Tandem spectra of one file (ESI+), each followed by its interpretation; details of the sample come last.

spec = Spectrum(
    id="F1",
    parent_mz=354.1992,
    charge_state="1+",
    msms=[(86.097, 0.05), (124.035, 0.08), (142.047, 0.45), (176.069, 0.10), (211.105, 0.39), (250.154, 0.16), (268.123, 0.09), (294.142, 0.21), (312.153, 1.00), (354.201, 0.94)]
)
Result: Ion formula probably C15H29N3NaO5+. tR 4.3 min.
Fragment ions: m/z 86.097 C5H12N+; m/z 142.047 C4H9NNaO3+; m/z 176.069 C10H10NO2+; m/z 211.105 C8H16N2NaO3+; m/z 294.142 C12H21N3NaO4+ loss of C3H8O; m/z 312.153 C12H23N3NaO5+ loss of C3H6; m/z 354.201 C15H29N3NaO5+ precursor

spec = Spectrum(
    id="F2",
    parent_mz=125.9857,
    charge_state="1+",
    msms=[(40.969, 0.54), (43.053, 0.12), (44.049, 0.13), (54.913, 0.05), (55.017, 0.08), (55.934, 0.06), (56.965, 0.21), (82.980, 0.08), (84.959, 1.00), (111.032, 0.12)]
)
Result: Reads as inorganic or metal-containing ion. tR 4.4 min.

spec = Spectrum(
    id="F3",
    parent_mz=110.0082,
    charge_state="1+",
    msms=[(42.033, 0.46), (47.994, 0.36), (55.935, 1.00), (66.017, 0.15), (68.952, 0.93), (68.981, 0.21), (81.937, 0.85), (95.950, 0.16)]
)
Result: Reads as inorganic or metal-containing ion. tR 4.6 min.

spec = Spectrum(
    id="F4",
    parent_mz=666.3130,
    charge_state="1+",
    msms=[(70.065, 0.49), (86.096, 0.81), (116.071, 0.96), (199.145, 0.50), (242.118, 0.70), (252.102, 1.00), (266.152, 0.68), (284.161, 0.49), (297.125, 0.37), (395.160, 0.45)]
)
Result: Likely formula C34H43N5O9 ([M+H]+, ion C34H44N5O9+). tR 4.6 min.
Fragment ions: m/z 70.065 C4H8N+; m/z 86.096 C5H12N+; m/z 116.071 C5H10NO2+; m/z 199.145 C10H19N2O2+; m/z 242.118 C15H16NO2+; m/z 252.102 C16H14NO2+; m/z 284.161 C13H22N3O4+; m/z 395.160 C22H23N2O5+

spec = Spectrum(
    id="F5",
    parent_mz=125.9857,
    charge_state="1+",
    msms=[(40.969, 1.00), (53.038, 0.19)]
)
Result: Reads as inorganic or metal-containing ion. This scan alone may not settle the call. tR 4.8 min.

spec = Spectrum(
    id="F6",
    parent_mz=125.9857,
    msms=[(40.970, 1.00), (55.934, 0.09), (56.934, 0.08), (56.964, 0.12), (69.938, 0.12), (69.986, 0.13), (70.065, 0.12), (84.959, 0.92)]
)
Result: Reads as inorganic or metal-containing ion. tR 4.9 min.

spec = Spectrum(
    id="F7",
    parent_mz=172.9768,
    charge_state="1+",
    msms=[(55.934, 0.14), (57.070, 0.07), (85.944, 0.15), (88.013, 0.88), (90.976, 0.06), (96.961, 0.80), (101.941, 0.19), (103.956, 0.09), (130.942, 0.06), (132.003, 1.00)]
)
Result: Reads as inorganic or metal-containing ion. tR 4.9 min.

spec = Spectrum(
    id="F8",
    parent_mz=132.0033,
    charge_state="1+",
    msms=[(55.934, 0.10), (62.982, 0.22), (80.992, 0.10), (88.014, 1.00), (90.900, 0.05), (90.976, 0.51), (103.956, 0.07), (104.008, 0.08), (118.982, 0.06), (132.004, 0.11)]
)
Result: Reads as inorganic or metal-containing ion. This scan alone may not settle the call. tR 5.0 min.

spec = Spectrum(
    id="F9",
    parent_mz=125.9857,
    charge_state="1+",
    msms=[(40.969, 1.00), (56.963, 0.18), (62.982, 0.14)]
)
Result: Reads as inorganic or metal-containing ion. This scan alone may not settle the call. tR 5.0 min.

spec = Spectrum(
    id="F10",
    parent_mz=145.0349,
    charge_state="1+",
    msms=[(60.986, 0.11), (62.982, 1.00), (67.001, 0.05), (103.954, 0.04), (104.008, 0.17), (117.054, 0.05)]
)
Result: Reads as inorganic or metal-containing ion. This scan alone may not settle the call. tR 5.1 min.

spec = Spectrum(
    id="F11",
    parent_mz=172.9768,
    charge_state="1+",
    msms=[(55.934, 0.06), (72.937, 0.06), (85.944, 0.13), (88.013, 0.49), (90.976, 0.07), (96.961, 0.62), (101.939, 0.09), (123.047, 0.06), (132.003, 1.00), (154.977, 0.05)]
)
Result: Reads as inorganic or metal-containing ion. tR 5.3 min.

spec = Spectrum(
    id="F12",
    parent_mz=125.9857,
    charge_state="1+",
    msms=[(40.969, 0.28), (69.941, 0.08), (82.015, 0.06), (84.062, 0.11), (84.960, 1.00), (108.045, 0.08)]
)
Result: Reads as inorganic or metal-containing ion. tR 5.4 min.

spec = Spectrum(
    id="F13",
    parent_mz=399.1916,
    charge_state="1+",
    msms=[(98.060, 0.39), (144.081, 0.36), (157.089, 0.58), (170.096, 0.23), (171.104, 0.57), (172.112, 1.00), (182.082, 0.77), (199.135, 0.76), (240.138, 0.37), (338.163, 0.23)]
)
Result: Likely formula C22H26N2O5 ([M+H]+, ion C22H27N2O5+). tR 5.4 min.
Fragment ions: m/z 98.060 C5H8NO+; m/z 144.081 C10H10N+; m/z 157.089 C11H11N+•; m/z 170.096 C12H12N+; m/z 171.104 C12H13N+•; m/z 172.112 C12H14N+; m/z 182.082 C9H12NO3+; m/z 199.135 C14H17N+•; m/z 240.138 C16H18NO+; m/z 338.163 C20H22N2O3+•

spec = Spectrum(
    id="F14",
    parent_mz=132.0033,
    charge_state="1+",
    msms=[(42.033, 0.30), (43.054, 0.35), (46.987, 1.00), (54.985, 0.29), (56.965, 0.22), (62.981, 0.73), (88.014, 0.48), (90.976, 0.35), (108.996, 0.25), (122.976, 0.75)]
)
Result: Reads as inorganic or metal-containing ion. tR 5.4 min.

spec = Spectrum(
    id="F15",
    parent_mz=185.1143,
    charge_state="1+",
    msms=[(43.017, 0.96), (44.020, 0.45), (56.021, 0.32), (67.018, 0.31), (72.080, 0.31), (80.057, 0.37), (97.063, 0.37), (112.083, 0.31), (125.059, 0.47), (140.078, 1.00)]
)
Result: Ion formula probably C8H18NaO3+. This ion alone may not settle the call. Some main peaks are unassigned, so the spectrum may be mixed. tR 5.4 min.

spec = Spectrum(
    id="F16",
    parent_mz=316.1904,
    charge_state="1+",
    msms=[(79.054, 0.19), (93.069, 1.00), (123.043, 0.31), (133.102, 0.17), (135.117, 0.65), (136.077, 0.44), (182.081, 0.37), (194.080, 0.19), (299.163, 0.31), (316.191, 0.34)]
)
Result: Likely formula C19H25NO3 ([M+H]+, ion C19H26NO3+). tR 5.5 min.
Fragment ions: m/z 79.054 C6H7+; m/z 93.069 C7H9+; m/z 123.043 C7H7O2+; m/z 135.117 C10H15+; m/z 182.081 C9H12NO3+; m/z 194.080 C10H12NO3+; m/z 299.163 C19H23O3+ loss of NH3; m/z 316.191 C19H26NO3+ precursor

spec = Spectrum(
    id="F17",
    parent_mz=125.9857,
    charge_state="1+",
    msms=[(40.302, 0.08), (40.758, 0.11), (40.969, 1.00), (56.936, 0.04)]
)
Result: Reads as inorganic or metal-containing ion. This scan alone may not settle the call. tR 5.6 min.

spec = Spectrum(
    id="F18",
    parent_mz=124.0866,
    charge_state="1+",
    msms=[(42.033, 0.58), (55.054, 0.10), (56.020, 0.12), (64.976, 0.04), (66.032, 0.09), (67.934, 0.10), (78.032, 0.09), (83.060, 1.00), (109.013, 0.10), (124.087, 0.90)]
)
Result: Ion formula C6H10N3+; adduct and structure open. This scan alone may not settle the call. tR 5.7 min.
Fragment ions: m/z 42.033 C2H4N+ loss of C4H6N2; m/z 55.054 C4H7+ loss of C2H3N3; m/z 83.060 C4H7N2+ loss of C2H3N; m/z 124.087 C6H10N3+ precursor

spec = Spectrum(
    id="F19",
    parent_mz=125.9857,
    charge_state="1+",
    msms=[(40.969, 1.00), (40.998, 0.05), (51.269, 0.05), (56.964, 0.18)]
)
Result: Reads as inorganic or metal-containing ion. tR 5.8 min.

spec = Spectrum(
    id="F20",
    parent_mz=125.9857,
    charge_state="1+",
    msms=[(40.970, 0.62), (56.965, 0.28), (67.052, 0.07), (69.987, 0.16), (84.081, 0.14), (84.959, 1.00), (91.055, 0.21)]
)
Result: Reads as inorganic or metal-containing ion. tR 5.9 min.

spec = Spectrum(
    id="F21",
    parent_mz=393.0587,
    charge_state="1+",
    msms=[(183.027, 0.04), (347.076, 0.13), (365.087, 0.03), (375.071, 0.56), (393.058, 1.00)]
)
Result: Ion formula probably C19H14NaO8+. This scan alone may not settle the call. tR 5.9 min.

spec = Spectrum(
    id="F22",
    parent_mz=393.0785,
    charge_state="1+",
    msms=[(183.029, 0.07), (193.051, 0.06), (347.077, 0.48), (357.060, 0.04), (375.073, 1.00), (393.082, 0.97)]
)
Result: Ion formula C18H17O10+; adduct and structure open. This scan alone may not settle the call. tR 6.0 min.

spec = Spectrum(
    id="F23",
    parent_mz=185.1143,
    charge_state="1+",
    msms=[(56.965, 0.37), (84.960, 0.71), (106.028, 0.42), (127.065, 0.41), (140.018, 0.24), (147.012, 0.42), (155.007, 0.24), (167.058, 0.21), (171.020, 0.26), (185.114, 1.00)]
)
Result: Reads as inorganic or metal-containing ion. This scan alone may not settle the call. tR 6.0 min.

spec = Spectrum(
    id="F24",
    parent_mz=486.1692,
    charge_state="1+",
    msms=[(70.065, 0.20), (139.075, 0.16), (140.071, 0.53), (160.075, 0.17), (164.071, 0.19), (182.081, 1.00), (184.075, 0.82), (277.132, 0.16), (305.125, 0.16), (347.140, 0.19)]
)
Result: Low-mass fragments fit 140.071 C7H10NO2+, 70.065 C4H8N+. Candidate ion formulas, none certain: C24H28N3O6S+ (93% of fragment height). tR 6.2 min.

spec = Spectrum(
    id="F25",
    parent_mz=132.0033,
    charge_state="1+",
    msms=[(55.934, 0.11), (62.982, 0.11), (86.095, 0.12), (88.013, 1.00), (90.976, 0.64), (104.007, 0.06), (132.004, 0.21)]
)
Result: Reads as inorganic or metal-containing ion. This scan alone may not settle the call. tR 6.2 min.

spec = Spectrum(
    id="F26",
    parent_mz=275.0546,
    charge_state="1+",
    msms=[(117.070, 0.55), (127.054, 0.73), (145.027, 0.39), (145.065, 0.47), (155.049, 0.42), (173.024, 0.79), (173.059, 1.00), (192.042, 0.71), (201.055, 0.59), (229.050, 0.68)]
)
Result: [M+H]+ of C14H10O6; best candidate, uncertain: Parasperone A, O=c1cc(CO)oc2cc3cc(O)cc(O)c3c(O)c12. tR 6.2 min.
Fragment ions: m/z 127.054 C10H7+; m/z 145.027 C9H5O2+; m/z 145.065 C10H9O+; m/z 155.049 C11H7O+; m/z 173.059 C11H9O2+; m/z 192.042 C10H8O4+•; m/z 201.055 C12H9O3+ loss of C2H2O3; m/z 229.050 C13H9O4+ loss of CH2O2
Candidates for C14H10O6 [M+H]+, with the chance of each: Parasperone A, O=c1cc(CO)oc2cc3cc(O)cc(O)c3c(O)c12 (0.55); none of these (0.45)

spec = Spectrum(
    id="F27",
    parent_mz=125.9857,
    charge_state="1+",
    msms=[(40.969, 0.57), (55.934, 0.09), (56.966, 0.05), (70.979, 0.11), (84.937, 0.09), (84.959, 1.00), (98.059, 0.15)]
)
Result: Reads as inorganic or metal-containing ion. tR 6.3 min.

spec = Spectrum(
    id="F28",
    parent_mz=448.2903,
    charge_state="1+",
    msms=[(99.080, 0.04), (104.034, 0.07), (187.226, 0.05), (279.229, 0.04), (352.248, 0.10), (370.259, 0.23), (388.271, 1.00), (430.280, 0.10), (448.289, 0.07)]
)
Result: Ion formula probably C22H42NO8+. This scan alone may not settle the call. tR 6.5 min.
Fragment ions: m/z 99.080 C6H11O+; m/z 352.248 C20H34NO4+ loss of C2H8O4; m/z 370.259 C20H36NO5+ loss of C2H6O3; m/z 388.271 C20H38NO6+ loss of C2H4O2; m/z 430.280 C22H40NO7+ loss of H2O; m/z 448.289 C22H42NO8+ precursor

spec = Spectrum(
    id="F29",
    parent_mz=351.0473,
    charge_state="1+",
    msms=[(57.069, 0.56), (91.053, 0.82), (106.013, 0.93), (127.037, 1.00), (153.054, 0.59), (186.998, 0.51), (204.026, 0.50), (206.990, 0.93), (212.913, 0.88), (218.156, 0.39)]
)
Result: Ion formula probably C17H12NaO7+. This scan alone may not settle the call. tR 6.5 min.

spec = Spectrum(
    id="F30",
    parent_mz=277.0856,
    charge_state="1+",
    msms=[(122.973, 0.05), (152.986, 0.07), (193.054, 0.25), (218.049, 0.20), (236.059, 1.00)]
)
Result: Likely calcium adduct ion: CaC12H17N2O3+. tR 6.6 min.

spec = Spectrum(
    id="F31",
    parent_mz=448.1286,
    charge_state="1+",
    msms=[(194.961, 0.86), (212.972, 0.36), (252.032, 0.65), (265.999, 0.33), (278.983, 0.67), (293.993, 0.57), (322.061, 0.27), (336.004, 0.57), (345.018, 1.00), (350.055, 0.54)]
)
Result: Candidate ion formulas, none certain: C18H28NO8P2+ (96% of fragment height). tR 6.6 min.

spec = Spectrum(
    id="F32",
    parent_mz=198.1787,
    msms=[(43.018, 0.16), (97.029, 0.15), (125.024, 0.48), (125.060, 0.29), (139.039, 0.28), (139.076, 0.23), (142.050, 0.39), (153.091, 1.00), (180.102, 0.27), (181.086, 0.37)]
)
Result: Unassigned. tR 6.6 min.

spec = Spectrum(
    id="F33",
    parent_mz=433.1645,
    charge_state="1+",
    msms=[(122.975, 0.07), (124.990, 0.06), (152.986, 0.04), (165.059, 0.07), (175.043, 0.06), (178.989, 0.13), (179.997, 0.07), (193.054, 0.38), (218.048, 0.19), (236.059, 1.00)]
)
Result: Unknown. tR 6.6 min.

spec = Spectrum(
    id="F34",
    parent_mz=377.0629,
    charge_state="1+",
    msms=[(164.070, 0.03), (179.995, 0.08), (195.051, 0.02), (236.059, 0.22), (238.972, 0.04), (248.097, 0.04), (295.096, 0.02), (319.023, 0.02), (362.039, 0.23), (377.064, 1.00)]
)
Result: Ion formula probably C19H14NaO7+. tR 6.7 min.
Fragment ions: m/z 362.039 C18H11NaO7+•; m/z 377.064 C19H14NaO7+ precursor

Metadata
Sample origin: Aspergillus section Flavi
Acquired on: Agilent Quadrupole Time-of-Flight LC/MS
Preparation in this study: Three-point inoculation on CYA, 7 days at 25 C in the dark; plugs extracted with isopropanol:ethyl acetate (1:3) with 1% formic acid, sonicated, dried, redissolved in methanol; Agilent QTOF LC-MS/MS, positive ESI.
Medium: Czapek yeast agar (CYA)
Material: agar culture plugs
Extract: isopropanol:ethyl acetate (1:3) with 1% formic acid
Time: 7 days
Title: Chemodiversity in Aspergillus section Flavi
